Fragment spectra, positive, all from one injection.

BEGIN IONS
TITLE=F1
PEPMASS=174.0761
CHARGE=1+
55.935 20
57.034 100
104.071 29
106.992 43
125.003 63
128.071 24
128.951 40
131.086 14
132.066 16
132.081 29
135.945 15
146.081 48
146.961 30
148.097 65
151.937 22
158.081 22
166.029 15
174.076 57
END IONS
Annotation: Ion formula probably C7H12NO4+. Elutes at 3.7 min.

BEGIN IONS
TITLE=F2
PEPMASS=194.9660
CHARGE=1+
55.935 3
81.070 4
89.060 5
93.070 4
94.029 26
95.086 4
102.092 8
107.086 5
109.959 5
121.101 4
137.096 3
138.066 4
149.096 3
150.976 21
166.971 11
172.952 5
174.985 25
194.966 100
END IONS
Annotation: Neutral losses: CO to 166.971, CO2 to 150.976. No confident formula. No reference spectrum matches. Elutes at 3.7 min.

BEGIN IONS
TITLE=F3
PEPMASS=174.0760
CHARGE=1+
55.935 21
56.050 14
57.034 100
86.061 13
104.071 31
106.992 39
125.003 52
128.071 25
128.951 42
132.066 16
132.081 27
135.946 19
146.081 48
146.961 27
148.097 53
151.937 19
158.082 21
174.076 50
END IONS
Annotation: Ion formula probably C7H12NO4+. Elutes at 3.6 min.

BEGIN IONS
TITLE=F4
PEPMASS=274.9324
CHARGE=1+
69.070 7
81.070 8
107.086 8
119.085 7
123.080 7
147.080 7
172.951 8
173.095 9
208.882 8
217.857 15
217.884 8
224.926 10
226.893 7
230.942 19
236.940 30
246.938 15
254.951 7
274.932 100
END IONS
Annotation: Neutral losses: CO to 246.938. Low-mass fragments fit 69.070 C5H9+. No confident formula. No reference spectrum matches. Elutes at 3.6 min.

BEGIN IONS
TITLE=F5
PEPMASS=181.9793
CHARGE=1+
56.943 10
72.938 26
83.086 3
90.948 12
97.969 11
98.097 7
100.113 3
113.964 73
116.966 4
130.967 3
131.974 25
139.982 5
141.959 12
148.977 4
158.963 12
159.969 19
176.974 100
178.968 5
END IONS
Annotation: Likely inorganic or metal-containing ion. Elutes at 3.7 min.

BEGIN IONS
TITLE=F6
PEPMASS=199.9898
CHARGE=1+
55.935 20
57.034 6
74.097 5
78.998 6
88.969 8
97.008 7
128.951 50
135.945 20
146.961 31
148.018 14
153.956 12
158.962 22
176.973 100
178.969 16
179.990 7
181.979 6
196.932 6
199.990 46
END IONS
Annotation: Likely inorganic or metal-containing ion. Elutes at 3.8 min.

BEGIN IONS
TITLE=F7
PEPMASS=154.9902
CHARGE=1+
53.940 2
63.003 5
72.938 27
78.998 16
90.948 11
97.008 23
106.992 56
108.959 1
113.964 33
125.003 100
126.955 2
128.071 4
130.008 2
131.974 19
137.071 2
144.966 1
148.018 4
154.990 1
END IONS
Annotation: Probably not a sample metabolite as such: iron adduct ion, FeC4H7N2O+. A better scan would help confirm this. Elutes at 3.7 min.

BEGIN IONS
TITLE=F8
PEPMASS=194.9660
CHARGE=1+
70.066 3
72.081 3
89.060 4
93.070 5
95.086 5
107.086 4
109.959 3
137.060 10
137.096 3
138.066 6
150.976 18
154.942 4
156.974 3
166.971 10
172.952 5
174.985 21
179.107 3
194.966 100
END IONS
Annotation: Neutral losses: CO to 166.971, CO2 to 150.976. No confident formula. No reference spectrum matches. Elutes at 3.6 min.

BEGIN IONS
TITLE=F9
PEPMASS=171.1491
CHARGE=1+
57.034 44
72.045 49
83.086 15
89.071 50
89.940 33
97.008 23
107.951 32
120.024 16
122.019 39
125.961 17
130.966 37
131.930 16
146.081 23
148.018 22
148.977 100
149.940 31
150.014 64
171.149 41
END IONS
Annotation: Ion formula C9H19N2O+; adduct and structure open. Some main peaks are unassigned, so the spectrum may be mixed. Elutes at 3.7 min.

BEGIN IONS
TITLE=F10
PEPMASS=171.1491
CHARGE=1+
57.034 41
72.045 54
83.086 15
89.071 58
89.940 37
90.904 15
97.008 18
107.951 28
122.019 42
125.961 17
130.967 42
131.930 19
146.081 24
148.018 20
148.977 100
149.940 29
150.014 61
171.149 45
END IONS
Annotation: Ion formula C9H19N2O+; adduct and structure open. Some main peaks are unassigned, so the spectrum may be mixed. Elutes at 3.8 min.

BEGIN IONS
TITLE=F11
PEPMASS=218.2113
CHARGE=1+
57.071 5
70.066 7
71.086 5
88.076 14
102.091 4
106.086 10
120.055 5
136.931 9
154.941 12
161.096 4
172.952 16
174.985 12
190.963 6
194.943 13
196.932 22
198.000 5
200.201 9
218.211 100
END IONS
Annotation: Ion formula C12H28NO2+; adduct and structure open. Elutes at 3.6 min.

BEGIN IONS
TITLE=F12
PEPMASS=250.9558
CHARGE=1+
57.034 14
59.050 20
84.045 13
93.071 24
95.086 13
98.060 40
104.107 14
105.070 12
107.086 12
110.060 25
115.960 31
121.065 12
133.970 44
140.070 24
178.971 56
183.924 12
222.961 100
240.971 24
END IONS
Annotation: Neutral losses: CO to 222.961. No confident formula. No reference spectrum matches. Elutes at 3.6 min.

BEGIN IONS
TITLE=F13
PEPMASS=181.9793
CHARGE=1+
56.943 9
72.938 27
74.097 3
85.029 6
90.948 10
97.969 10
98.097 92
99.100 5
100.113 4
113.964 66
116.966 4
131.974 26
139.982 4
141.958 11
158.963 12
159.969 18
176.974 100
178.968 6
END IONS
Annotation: Likely inorganic or metal-containing ion. Elutes at 3.6 min.

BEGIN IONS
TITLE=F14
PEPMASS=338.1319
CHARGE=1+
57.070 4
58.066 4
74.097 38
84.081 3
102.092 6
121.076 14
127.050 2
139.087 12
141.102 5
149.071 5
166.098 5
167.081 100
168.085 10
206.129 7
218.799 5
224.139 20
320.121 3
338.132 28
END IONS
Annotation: Low-mass fragments fit 166.098 C8H12N3O+, 139.087 C7H11N2O+, 121.076 C7H9N2+, 102.092 C5H12NO+, 74.097 C4H12N+. No confident formula. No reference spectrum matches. Elutes at 3.7 min.

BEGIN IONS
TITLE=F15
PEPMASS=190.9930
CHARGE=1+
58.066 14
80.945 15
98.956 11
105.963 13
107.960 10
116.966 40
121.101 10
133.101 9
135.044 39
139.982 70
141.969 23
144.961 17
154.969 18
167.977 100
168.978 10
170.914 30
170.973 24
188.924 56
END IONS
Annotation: Likely inorganic or metal-containing ion. Elutes at 3.7 min.

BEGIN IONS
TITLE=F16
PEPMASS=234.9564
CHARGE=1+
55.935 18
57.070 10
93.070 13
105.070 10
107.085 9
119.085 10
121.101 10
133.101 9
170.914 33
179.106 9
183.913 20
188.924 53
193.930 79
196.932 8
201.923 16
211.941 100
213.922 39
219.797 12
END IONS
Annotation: Probably not a sample metabolite as such: iron adduct ion, FeC5H8N2O3Cl+. Elutes at 3.8 min.

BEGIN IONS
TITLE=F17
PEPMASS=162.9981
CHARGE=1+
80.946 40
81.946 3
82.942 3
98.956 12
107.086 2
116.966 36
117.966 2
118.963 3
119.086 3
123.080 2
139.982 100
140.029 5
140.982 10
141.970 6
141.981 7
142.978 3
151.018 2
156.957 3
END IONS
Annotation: Likely inorganic or metal-containing ion. Elutes at 3.7 min.

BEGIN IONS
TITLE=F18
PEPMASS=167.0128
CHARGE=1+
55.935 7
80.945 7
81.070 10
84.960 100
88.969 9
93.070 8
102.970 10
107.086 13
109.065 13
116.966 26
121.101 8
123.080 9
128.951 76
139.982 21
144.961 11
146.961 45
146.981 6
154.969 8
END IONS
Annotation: Likely inorganic or metal-containing ion. A better scan would help confirm this. Elutes at 3.8 min.

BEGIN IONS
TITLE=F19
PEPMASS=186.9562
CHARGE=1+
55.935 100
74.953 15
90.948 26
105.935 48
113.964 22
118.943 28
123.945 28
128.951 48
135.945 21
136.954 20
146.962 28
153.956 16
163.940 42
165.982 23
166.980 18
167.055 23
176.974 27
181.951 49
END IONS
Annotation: Likely inorganic or metal-containing ion. Elutes at 3.7 min.

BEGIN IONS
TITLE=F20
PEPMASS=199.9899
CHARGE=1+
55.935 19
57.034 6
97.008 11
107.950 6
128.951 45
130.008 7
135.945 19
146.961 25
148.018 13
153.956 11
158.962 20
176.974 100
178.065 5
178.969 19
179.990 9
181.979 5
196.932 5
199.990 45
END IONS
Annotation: Likely inorganic or metal-containing ion. Elutes at 3.7 min.

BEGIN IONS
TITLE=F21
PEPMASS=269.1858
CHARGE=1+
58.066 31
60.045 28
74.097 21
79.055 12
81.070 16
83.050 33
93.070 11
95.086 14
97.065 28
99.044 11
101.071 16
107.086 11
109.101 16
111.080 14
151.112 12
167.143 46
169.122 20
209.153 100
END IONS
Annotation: Ion formula probably C14H25N2O3+. Another ion of the same compound would help confirm this. Elutes at 3.8 min.
Annotated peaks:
  m/z 58.066 C3H8N+
  m/z 60.045 C2H6NO+
  m/z 74.097 C4H12N+
  m/z 79.055 C6H7+
  m/z 81.070 C6H9+
  m/z 83.050 C5H7O+
  m/z 93.070 C7H9+
  m/z 95.086 C7H11+
  m/z 97.065 C6H9O+
  m/z 99.044 C5H7O2+
  m/z 101.071 C4H9N2O+
  m/z 107.086 C8H11+
  m/z 109.101 C8H13+
  m/z 111.080 C7H11O+
  m/z 151.112 C10H15O+
  m/z 167.143 C11H19O+
  m/z 209.153 C13H21O2+ (CH4N2O lost)

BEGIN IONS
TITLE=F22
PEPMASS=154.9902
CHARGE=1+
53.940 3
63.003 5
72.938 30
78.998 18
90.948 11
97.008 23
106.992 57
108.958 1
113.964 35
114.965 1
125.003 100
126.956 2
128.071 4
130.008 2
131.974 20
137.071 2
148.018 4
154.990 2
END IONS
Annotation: Probably not a sample metabolite as such: iron adduct ion, FeC4H7N2O+. A better scan would help confirm this. Elutes at 3.6 min.

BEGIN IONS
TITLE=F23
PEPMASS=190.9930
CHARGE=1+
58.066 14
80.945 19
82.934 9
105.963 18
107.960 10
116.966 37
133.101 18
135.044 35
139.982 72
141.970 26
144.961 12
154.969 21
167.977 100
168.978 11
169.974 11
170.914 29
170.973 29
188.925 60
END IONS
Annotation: Likely inorganic or metal-containing ion. Elutes at 3.6 min.

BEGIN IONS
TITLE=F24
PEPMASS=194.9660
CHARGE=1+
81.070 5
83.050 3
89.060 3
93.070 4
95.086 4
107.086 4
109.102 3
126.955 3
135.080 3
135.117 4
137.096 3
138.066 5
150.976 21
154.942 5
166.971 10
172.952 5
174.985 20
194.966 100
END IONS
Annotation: Neutral losses: CO to 166.971, CO2 to 150.976. No confident formula. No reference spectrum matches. Elutes at 3.8 min.

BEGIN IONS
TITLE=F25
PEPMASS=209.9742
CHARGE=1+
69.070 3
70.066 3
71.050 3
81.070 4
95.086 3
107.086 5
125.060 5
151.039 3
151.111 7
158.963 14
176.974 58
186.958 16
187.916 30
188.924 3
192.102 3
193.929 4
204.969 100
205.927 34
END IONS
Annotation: No confident formula. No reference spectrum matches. Elutes at 3.7 min.

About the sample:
Source given for the study: environmental samples
MS platform: Q Exactive HF
Preparation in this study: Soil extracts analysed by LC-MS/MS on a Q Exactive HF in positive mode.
Method: positive mode LC-MS/MS, Q Exactive HF
Setting: forest
Material: forest soil
Project: Tuebingen Forest Soil Meta-Metabolome
Keywords: Soil, Meta-Metabolome
Accession: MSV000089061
